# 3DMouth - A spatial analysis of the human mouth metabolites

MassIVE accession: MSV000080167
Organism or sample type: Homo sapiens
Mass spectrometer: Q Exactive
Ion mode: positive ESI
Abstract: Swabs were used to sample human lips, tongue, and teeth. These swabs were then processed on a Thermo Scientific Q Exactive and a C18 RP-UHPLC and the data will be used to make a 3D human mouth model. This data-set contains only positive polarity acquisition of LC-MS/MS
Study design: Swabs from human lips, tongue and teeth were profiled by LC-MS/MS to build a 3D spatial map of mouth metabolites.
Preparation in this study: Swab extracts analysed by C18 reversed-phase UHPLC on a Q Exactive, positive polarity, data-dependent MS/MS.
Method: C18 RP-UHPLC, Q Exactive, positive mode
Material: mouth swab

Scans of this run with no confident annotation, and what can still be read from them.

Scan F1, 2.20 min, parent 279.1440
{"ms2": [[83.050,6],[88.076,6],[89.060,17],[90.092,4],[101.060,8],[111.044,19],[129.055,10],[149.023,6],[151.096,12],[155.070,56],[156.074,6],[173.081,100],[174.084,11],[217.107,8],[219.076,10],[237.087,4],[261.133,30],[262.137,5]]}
[M+H]+ of C12H22O7; a weak lead is O=C(CCCCC(=O)OCCOCCO)OCCO or something close to it.
Structure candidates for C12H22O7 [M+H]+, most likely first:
O=C(CCCCC(=O)OCCOCCO)OCCO: 27%
6-[2-[2-(2-hydroxyethoxy)ethoxy]ethoxy]-6-oxohexanoic acid, O=C(O)CCCCC(=O)OCCOCCOCCO: 3%
not listed: 70%
Annotated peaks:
261.133: C12H21O6+ (loss of H2O)
151.096: C6H15O4+
149.023: C8H5O3+
129.055: C6H9O3+
111.044: C6H7O2+
101.060: C5H9O2+
89.060: C4H9O2+
83.050: C5H7O+

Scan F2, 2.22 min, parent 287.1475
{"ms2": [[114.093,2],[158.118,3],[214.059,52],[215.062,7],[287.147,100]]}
Ion formula probably C13H20N4NaO2+. Another ion of the same compound would help confirm this.
Annotated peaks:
287.147: C13H20N4NaO2+ precursor
214.059: C9H9N3NaO2+ (loss of C4H11N)
158.118: C8H16NO2+

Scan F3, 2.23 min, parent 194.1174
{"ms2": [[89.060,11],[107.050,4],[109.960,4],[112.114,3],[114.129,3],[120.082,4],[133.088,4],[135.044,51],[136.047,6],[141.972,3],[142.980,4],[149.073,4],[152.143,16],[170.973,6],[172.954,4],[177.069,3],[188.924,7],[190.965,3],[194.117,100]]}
Ion formula C11H16NO2+; adduct and structure open. A better scan would help confirm this.
Annotated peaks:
194.117: C11H16NO2+ precursor
135.044: C8H7O2+ (loss of C3H9N)
107.050: C7H7O+ (loss of C4H9NO)

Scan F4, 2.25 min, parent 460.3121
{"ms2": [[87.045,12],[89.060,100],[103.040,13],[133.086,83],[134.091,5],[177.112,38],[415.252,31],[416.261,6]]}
Likely formula C20H42O10 ([M+NH4]+, ion C20H46NO10+). Likely class: Organooxygen compounds. A better scan would help confirm this.
Structure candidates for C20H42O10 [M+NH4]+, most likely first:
PEG-10EO, CCOCCOCCOCCOCCOCCOCCOCCOCCOCCO: 26%
OCCOCCOCCOCCOCCCCOCCOCCOCCOCCO: 20%
not listed: 54%
Annotated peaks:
177.112: C8H17O4+
89.060: C4H9O2+

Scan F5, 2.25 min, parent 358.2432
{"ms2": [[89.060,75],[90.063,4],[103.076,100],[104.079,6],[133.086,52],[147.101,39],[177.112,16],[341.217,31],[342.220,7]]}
Likely COCCOCCOCCOCCOCCOCCOCCO (C15H32O8, [M+NH4]+).
Structure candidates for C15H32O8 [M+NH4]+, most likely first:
COCCOCCOCCOCCOCCOCCOCCO: 76%
not listed: 24%
Annotated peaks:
341.217: C15H33O8+ (loss of NH3)
177.112: C8H17O4+
147.101: C7H15O3+
103.076: C5H11O2+
89.060: C4H9O2+

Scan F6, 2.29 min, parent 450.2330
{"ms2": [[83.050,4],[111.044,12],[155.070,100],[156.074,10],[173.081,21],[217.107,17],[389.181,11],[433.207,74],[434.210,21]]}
Likely 1,4,7,14,17,20-hexaoxacyclohexacosane-8,13,21,26-tetrone, O=C1CCCCC(=O)OCCOCCOC(=O)CCCCC(=O)OCCOCCO1 (C20H32O10, [M+NH4]+).
Structure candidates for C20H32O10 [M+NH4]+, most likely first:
1,4,7,14,17,20-hexaoxacyclohexacosane-8,13,21,26-tetrone, O=C1CCCCC(=O)OCCOCCOC(=O)CCCCC(=O)OCCOCCO1: 74%
not listed: 26%
Annotated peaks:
433.207: C20H33O10+ (loss of NH3)
389.181: C18H29O9+ (loss of C2H7NO)
111.044: C6H7O2+
83.050: C5H7O+

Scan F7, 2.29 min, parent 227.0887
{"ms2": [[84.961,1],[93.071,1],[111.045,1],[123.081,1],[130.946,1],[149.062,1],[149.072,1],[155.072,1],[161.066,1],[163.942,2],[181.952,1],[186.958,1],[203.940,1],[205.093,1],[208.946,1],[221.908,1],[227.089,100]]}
Reads as inorganic or metal-containing ion. A better scan would help confirm this.

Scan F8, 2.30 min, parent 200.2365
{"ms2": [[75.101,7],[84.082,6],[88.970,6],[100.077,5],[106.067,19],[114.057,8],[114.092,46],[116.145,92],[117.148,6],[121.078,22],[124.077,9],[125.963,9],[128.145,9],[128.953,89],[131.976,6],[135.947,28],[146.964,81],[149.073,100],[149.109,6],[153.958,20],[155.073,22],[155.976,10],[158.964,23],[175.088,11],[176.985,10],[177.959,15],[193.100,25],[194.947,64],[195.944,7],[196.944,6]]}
By mass alone: 128.145 C8H18N+. No formula scored well. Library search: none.

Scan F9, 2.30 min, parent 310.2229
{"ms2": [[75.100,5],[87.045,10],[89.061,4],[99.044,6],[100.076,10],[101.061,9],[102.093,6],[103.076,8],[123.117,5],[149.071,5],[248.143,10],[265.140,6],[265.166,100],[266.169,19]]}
Mass differences fit C2H7N to 265.166. By mass alone: 100.076 C5H10NO+. Formula candidates: C14H32NO6+ (43% of fragment height). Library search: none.

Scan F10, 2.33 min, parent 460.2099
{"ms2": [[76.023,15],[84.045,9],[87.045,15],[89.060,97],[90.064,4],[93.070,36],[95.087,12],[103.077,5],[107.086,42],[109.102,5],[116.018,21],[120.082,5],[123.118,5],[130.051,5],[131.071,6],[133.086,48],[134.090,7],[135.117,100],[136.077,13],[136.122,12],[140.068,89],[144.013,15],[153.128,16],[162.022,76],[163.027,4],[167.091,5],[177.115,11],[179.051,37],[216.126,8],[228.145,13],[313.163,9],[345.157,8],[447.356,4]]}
Likely formula C20H33N3O7S ([M+H]+, ion C20H34N3O7S+). Likely class: Carboxylic acids and derivatives.
Annotated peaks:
179.051: C8H9N3S+•
177.115: C11H15NO+•
162.022: C5H8NO3S+
153.128: C10H17O+
144.013: CH6NO7+
135.117: C10H15+
131.071: C6H11O3+
130.051: C5H8NO3+
120.082: C8H10N+
109.102: C8H13+
107.086: C8H11+
103.077: C5H11O2+
95.087: C7H11+
93.070: C7H9+
89.060: C4H9O2+
84.045: C4H6NO+

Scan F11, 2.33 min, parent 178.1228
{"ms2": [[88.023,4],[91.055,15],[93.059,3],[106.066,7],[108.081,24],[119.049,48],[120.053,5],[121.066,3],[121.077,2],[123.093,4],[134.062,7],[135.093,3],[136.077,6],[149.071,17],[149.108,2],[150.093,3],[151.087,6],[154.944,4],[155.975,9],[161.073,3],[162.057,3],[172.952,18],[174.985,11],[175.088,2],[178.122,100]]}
Likely formula C11H15NO ([M+H]+, ion C11H16NO+).
Annotated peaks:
178.122: C11H16NO+ precursor
150.093: C9H12NO+ (loss of C2H4)
119.049: C8H7O+ (loss of C3H9N)
108.081: C7H10N+ (loss of C4H6O)
106.066: C7H8N+ (loss of C4H8O)
91.055: C7H7+ (loss of C4H9NO)

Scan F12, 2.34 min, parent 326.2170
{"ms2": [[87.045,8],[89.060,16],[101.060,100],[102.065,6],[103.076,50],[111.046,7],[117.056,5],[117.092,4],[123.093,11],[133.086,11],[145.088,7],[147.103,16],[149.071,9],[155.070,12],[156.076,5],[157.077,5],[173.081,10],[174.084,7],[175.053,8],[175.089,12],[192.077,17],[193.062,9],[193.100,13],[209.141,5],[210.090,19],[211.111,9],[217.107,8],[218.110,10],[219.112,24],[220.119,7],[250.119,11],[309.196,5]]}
Likely formula C14H28O7 ([M+NH4]+, ion C14H32NO7+).
Annotated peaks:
103.076: C5H11O2+
101.060: C5H9O2+
89.060: C4H9O2+
87.045: C4H7O2+

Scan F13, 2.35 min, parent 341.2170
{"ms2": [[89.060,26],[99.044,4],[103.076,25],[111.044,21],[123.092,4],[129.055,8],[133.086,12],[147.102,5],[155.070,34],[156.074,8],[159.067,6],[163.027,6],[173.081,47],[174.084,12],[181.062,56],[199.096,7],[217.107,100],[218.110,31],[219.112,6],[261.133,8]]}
Ion formula probably C15H33O8+. Some main peaks are unassigned, so the spectrum may be mixed.

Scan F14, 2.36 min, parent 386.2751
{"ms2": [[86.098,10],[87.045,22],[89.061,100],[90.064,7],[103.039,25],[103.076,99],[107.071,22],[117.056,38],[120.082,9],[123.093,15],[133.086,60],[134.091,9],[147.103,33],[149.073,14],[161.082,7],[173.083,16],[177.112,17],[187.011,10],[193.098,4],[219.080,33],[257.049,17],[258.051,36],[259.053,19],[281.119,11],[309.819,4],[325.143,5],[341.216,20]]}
Ion formula probably C17H40NO8+.

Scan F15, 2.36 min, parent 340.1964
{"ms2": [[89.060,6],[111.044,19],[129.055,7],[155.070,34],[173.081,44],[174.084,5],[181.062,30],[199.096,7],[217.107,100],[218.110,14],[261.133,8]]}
Likely formula C14H26O8 ([M+NH4]+, ion C14H30NO8+). Some main peaks are unassigned, so the spectrum may be mixed.

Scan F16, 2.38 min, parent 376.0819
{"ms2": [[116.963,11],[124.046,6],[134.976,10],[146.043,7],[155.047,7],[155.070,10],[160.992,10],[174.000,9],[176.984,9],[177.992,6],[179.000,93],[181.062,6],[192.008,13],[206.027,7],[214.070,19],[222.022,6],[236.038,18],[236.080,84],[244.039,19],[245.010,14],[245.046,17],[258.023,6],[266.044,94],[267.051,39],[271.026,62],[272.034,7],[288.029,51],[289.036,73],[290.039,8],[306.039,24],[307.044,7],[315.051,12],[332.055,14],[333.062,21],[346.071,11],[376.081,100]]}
Mass differences fit CH2O to 346.071, C5H8O4 to 244.039. Formula candidates: C13H18N3O8S+ (100% of fragment height). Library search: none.
